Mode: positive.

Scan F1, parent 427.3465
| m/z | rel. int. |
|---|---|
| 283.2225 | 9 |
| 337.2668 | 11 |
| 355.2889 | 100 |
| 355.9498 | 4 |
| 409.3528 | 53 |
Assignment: Ion C25H47O5+, likely [M+H]+ of C25H46O5; structure open. A better scan would help confirm this. Retention 24.9 min.
Peak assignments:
m/z 355.2889 C21H39O4+

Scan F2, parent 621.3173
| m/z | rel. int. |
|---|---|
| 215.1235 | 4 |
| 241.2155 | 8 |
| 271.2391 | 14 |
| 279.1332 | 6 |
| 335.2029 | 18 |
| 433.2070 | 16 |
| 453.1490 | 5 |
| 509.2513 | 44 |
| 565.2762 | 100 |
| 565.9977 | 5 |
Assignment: Ion formula C33H51O7P2+; adduct and structure open. A better scan would help confirm this. Some main peaks are unassigned, so the spectrum may be mixed. Retention 25.0 min.

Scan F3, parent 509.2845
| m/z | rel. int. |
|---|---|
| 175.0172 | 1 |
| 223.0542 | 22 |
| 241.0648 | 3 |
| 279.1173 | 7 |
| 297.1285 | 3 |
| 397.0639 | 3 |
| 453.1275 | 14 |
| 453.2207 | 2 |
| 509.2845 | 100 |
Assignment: Ion C29H43NaO4P+, likely [M+Na]+ of C29H43O4P; structure open. Another ion of the same compound would help confirm this. Retention 24.0 min.
Peak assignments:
m/z 297.1285 C15H22O4P+
m/z 453.2207 C25H35NaO4P+
m/z 509.2845 C29H43NaO4P+ (precursor)

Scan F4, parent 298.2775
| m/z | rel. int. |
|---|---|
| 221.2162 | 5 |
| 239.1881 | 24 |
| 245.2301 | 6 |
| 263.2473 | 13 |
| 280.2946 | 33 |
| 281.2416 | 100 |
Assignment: Ion formula probably C18H36NO2+. A better scan would help confirm this. Some main peaks are unassigned, so the spectrum may be mixed. Retention 25.2 min.

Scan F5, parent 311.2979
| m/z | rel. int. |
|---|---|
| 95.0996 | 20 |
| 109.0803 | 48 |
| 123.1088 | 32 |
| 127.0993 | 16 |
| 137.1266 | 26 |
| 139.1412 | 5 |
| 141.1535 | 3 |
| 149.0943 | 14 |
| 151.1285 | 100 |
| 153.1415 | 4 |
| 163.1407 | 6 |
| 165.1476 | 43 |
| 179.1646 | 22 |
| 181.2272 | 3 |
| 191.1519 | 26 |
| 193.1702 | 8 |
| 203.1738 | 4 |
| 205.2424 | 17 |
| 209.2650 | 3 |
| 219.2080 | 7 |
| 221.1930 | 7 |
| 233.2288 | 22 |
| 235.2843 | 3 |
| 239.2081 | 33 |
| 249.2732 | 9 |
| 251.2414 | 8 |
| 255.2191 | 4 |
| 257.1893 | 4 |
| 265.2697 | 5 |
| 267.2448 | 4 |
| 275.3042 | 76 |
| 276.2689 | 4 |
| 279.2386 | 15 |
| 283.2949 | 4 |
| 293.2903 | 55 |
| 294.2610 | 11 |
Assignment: Ion formula probably C20H39O2+. Some main peaks are unassigned, so the spectrum may be mixed. Retention 23.9 min.

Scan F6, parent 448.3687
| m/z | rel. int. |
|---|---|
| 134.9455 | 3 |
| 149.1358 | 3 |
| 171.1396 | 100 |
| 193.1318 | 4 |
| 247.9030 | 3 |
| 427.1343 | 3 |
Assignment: Ion formula probably C24H50NO6+. Retention 25.2 min.
Peak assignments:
m/z 171.1396 C10H19O2+

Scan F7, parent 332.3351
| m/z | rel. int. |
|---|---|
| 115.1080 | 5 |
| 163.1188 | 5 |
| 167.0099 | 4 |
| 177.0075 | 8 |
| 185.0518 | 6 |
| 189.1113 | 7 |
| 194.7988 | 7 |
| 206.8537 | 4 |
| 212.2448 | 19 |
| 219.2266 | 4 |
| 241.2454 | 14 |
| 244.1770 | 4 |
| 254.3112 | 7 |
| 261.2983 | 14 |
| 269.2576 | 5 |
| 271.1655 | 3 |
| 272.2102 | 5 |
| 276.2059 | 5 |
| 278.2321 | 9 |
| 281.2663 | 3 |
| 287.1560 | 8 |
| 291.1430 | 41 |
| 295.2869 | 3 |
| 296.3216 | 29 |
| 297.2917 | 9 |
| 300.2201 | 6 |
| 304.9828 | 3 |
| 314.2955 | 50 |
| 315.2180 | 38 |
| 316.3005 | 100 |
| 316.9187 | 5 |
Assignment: Ion formula C23H42N+; adduct and structure open. A better scan would help confirm this. Retention 23.7 min.

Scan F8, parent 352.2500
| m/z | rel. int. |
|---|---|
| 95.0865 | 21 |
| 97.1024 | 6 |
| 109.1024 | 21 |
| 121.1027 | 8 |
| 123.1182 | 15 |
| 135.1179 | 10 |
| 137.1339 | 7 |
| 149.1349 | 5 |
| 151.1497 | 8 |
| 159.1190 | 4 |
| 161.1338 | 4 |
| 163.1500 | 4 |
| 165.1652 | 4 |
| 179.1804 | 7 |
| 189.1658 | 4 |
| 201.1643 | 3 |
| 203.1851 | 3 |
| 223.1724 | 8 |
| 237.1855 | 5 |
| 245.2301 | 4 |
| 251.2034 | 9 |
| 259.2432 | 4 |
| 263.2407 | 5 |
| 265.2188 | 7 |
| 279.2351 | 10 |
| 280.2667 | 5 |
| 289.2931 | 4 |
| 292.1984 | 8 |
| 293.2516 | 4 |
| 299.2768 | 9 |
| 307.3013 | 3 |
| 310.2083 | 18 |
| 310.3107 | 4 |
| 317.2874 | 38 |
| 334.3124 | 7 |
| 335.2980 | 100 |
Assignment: Ion formula probably C20H34NO4+. The call may need more than this one scan. Retention 24.4 min.

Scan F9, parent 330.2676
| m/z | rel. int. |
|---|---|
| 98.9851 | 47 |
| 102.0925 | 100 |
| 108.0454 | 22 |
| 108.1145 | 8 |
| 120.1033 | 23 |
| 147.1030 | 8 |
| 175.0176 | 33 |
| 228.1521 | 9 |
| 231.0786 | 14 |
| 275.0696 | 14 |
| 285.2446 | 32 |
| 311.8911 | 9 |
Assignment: Precursor loses CH3NO to 285.2446. By mass alone: 120.1033 C5H14NO2+. Formula: undetermined. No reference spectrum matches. Retention 25.4 min.

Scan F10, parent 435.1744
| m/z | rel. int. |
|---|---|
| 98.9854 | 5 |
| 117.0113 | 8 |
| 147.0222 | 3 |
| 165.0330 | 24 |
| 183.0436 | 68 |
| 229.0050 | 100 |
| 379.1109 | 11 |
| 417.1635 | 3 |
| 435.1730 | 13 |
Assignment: Ion C19H33O7P2+, likely [M+H]+ of C19H32O7P2; structure open. Retention 24.4 min.
Peak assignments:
m/z 98.9854 H4O4P+
m/z 165.0330 C5H10O4P+
m/z 229.0050 C5H11O6P2+
m/z 379.1109 C15H25O7P2+
m/z 435.1730 C19H33O7P2+ (precursor)
Structure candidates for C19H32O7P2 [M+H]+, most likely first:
CC(C)(C)c1ccc(OP2OCC(CO)(COP(O)O)CO2)c(C(C)(C)C)c1 (in silico): 18%
none of these: 82%

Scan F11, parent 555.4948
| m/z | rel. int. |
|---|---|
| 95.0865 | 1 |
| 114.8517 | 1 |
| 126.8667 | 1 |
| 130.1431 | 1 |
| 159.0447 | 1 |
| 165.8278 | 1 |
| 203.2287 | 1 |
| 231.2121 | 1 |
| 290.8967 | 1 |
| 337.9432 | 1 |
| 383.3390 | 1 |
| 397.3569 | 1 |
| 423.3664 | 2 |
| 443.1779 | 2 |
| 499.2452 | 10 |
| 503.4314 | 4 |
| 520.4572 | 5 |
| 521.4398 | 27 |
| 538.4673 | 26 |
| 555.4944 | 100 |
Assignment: Precursor loses NH3 to 538.4673, H2O + NH3 to 520.4572. Formula: undetermined. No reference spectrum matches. Retention 25.4 min.

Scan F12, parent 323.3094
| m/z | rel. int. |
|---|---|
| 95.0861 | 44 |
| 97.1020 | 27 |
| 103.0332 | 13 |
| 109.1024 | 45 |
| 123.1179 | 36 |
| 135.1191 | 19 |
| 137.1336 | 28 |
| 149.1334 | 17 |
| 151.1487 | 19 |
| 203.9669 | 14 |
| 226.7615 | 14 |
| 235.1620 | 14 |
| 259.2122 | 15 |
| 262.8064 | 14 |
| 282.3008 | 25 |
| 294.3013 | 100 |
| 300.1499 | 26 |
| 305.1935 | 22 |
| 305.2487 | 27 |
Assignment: By mass alone: 135.1191 C10H15+, 109.1024 C8H13+, 97.1020 C7H13+. Formula: undetermined. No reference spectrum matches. Retention 24.8 min.

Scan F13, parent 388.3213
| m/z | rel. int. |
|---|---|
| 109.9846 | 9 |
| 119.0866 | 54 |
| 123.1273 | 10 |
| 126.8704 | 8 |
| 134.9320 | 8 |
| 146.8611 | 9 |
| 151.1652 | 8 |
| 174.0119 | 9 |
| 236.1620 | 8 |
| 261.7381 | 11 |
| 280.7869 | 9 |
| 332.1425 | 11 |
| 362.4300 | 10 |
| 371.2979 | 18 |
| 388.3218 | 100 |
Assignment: Precursor loses NH3 to 371.2979. By mass alone: 119.0866 C9H11+. Ranked ion formulas (unconfirmed): C25H42NO2+ (31% of fragment height). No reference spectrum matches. Retention 24.3 min.

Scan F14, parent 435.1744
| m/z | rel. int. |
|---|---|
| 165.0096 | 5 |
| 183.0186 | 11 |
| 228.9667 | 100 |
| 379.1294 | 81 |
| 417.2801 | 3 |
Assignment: Ion C19H33O7P2+, likely [M+H]+ of C19H32O7P2; structure open. A better scan would help confirm this. Retention 25.5 min.
Peak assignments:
m/z 165.0096 CH11O5P2+
m/z 228.9667 C4H7O7P2+
Structure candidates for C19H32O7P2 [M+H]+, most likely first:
CC(C)(C)c1ccc(OP2OCC(CO)(COP(O)O)CO2)c(C(C)(C)C)c1 (in silico): 13%
none of these: 87%

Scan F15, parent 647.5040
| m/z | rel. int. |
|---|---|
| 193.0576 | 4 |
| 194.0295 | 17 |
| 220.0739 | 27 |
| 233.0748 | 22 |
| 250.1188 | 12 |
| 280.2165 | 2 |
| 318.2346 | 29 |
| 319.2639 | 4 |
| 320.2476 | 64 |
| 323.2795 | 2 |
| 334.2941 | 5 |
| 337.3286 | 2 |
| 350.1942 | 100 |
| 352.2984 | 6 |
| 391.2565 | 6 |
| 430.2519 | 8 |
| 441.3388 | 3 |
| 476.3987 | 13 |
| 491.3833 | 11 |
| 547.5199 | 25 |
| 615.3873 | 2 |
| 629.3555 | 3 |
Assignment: Ion C36H68N2NaO6+, likely [M+Na]+ of C36H68N2O6; structure open. A better scan would help confirm this. Retention 24.8 min.
Peak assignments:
m/z 320.2476 C16H34NO5+
m/z 476.3987 C26H54NO6+
m/z 491.3833 C27H52N2NaO4+
m/z 547.5199 C33H68N2NaO2+

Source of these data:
Organism or sample type: Mus musculus
Acquired on: LTQ Orbitrap Velos
Preparation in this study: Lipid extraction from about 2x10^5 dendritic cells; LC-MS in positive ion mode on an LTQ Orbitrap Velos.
Time: 0 h
Method: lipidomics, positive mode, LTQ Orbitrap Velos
Material: dendritic cells
Treatment: untreated
Dataset: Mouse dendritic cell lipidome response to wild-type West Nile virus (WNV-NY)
Keywords: omics, proteomics, West Nile virus
